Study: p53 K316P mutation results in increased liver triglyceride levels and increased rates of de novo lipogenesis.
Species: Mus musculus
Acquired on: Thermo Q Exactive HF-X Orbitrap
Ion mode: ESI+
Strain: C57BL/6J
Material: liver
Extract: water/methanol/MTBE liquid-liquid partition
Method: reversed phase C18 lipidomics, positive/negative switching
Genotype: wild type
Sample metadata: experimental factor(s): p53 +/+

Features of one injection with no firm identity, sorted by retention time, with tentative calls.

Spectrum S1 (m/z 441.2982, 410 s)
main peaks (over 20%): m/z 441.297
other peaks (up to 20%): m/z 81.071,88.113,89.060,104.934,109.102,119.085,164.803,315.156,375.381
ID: Ion C26H42NaO4+, likely [M+Na]+ of C26H42O4; structure open.

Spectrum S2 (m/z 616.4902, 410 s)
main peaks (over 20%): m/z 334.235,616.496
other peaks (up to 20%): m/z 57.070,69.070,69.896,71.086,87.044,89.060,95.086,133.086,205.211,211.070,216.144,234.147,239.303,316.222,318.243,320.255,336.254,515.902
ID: Low-mass fragments fit 95.086 C7H11+, 89.060 C4H9O2+, 87.044 C4H7O2+, 71.086 C5H11+, 57.070 C4H9+. Formula: undetermined. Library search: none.

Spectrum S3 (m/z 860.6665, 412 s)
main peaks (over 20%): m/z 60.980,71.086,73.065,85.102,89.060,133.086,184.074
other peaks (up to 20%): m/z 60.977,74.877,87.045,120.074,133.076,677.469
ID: Low-mass fragments fit 133.076 C8H9N2+, 89.060 C4H9O2+, 87.045 C4H7O2+, 85.102 C6H13+, 73.065 C4H9O+, 71.086 C5H11+. Formula: undetermined. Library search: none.

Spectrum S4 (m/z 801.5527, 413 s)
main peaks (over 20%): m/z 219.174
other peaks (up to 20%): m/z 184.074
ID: Tentative composition C48H73N4O6+. Estimated probability 0.64.
Peak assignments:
  219.174 C15H23O+
Structure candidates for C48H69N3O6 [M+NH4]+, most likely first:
  Irganox 3114, CC(C)(C)c1cc(Cn2c(=O)n(Cc3cc(C(C)(C)C)c(O)c(C(C)(C)C)c3)c(=O)n(Cc3cc(C(C)(C)C)c(O)c(C(C)(C)C)c3)c2=O)cc(C(C)(C)C)c1O 0.30
  none of these 0.70

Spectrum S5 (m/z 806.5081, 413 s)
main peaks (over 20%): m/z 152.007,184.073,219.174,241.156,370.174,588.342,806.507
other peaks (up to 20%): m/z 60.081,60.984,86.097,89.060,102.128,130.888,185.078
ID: Low-mass fragments fit 102.128 C6H16N+, 89.060 C4H9O2+, 86.097 C5H12N+, 60.081 C3H10N+. Formula: undetermined. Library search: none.

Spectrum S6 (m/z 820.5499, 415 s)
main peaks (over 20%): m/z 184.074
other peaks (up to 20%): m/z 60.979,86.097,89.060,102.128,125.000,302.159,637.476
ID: Likely the lipid PC 38:7;O (C46H78NO9P, [M+H]+). Estimated probability 0.87.
Peak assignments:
  86.097 C5H12N+
  184.074 C5H15NO4P+
  637.476 C41H66O3P+

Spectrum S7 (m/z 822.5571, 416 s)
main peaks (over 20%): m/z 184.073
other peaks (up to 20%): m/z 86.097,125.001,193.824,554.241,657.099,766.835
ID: Likely the lipid PC 38:7;O (C46H78NO9P, [M+H]+). What was isolated is the M+2 isotope of that ion. Estimated probability 0.73. The spectrum may be mixed.

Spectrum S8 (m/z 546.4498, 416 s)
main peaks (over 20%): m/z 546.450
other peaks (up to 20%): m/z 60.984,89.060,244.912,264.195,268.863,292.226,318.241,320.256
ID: Low-mass fragments fit 89.060 C4H9O2+. Candidate ion formulas, none certain: C32H61NNaO4+ (score 0.11, explains 73%). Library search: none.

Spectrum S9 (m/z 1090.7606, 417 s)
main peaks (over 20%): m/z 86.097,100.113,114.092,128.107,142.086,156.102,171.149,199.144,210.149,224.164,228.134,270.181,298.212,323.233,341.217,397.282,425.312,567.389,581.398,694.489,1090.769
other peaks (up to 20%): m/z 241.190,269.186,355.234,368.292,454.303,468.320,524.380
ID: Ion C55H100N11O11+, likely [M+H]+ of C55H99N11O11; structure open. Estimated probability 0.78.
Peak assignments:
  86.097 C5H12N+
  100.113 C6H14N+
  114.092 C6H12NO+
  128.107 C7H14NO+
  142.086 C7H12NO2+
  156.102 C8H14NO2+
  171.149 C9H19N2O+
  199.144 C10H19N2O2+
  224.164 C11H20N4O+•
  228.134 C8H16N6O2+•
  269.186 C14H25N2O3+
  270.181 C11H22N6O2+•
  298.212 C11H24N9O+
  368.292 C20H38N3O3+
  1090.769 C55H100N11O11+ precursor
Structure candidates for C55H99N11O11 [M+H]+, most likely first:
  CCC1NC(=O)CN(C)C(=O)C(C(C)C)N(C)C(=O)C(CC(C)C)N(C)C(=O)C(CC(C)C)N(C)C(=O)C(C)NC(=O)C(C)NC(=O)C(CC(C)C)N(C)C(=O)C(C(C)C)NC(=O)C(CC(C)C)N(C)C(=O)CN(C)C1=O 0.17
  none of these 0.83

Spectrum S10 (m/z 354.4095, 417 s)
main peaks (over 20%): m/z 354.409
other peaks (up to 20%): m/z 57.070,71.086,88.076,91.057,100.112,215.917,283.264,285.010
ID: Tentative composition C24H52N+. A better scan would help confirm this.

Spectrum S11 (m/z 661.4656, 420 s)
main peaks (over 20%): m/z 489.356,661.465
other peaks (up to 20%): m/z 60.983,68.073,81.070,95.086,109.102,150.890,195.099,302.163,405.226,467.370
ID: Tentative composition C37H66NaO8+.
Peak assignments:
  81.070 C6H9+
  95.086 C7H11+
  109.102 C8H13+
  195.099 C9H16NaO3+
  405.226 C21H34NaO6+
  489.356 C28H50NaO5+
  661.465 C37H66NaO8+ precursor

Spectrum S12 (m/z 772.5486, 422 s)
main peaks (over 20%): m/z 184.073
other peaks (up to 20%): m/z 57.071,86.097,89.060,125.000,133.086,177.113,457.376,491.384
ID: Likely the lipid PC 34:3;O (C42H78NO9P, [M+H]+). A better scan would help confirm this. Estimated probability 0.81. The spectrum may be mixed.
Peak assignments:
  86.097 C5H12N+
  184.073 C5H15NO4P+

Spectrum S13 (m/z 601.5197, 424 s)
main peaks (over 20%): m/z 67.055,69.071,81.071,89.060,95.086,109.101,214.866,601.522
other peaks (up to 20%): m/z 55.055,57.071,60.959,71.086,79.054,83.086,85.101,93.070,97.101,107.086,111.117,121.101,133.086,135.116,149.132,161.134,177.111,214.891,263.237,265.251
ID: Ion C39H69O4+, likely [M+H-H2O]+ of C39H70O5; structure open. Likely class: Glycerolipids. Estimated probability 0.86.
Peak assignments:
  55.055 C4H7+
  57.071 C4H9+
  67.055 C5H7+
  69.071 C5H9+
  71.086 C5H11+
  79.054 C6H7+
  81.071 C6H9+
  83.086 C6H11+
  85.101 C6H13+
  93.070 C7H9+
  95.086 C7H11+
  97.101 C7H13+
  107.086 C8H11+
  109.101 C8H13+
  111.117 C8H15+
  121.101 C9H13+
  135.116 C10H15+
  149.132 C11H17+
  161.134 C12H17+
  601.522 C39H69O4+ precursor

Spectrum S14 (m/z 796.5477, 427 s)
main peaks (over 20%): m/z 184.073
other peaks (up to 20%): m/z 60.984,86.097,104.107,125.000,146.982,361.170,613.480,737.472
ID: Ion C44H79NO9P+, likely [M+H]+ of C44H78NO9P; structure open. Likely class: Glycerophospholipids. A better scan would help confirm this. Estimated probability 0.76.
Peak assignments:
  86.097 C5H12N+
  184.073 C5H15NO4P+

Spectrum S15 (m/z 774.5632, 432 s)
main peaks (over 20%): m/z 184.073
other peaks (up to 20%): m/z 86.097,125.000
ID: Likely the lipid PC 34:2;O (C42H80NO9P, [M+H]+). Estimated probability 0.86.
Peak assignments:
  86.097 C5H12N+
  184.073 C5H15NO4P+

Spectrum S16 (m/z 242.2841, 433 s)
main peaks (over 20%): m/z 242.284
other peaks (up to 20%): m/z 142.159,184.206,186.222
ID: [M]+ of C16H36N; probably Tetrabutylammonium, CCCC[N+](CCCC)(CCCC)CCCC or a near isomer. Likely class: Organonitrogen compounds. Estimated probability 0.88.
Peak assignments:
  142.159 C9H20N+
  184.206 C12H26N+
  186.222 C12H28N+
  242.284 C16H36N+ precursor
Structure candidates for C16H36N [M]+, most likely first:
  Tetrabutylammonium, CCCC[N+](CCCC)(CCCC)CCCC 0.48
  none of these 0.52

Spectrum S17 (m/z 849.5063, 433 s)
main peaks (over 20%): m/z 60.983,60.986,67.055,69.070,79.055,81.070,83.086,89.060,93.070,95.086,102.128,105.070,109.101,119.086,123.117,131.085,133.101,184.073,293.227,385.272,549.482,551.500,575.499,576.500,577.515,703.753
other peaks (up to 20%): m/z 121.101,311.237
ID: Low-mass fragments fit 133.101 C10H13+, 123.117 C9H15+, 119.086 C9H11+, 109.101 C8H13+, 105.070 C8H9+, 102.128 C6H16N+, 95.086 C7H11+, 93.070 C7H9+, 89.060 C4H9O2+, 83.086 C6H11+, 81.070 C6H9+, 79.055 C6H7+, 69.070 C5H9+, 67.055 C5H7+. Formula: undetermined. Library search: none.

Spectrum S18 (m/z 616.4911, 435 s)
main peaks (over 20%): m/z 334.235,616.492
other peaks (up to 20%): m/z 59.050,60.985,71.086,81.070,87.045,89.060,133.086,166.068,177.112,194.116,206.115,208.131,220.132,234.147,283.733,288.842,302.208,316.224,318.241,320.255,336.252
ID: Low-mass fragments fit 133.086 C6H13O3+, 89.060 C4H9O2+, 59.050 C3H7O+. Formula: undetermined. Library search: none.

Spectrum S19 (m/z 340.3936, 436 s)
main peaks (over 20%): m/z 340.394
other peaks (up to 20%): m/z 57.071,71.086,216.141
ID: Tentative composition C23H50N+. Likely class: Organonitrogen compounds. A better scan would help confirm this. Estimated probability 0.74.
Peak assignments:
  57.071 C4H9+
  71.086 C5H11+
  340.394 C23H50N+ precursor
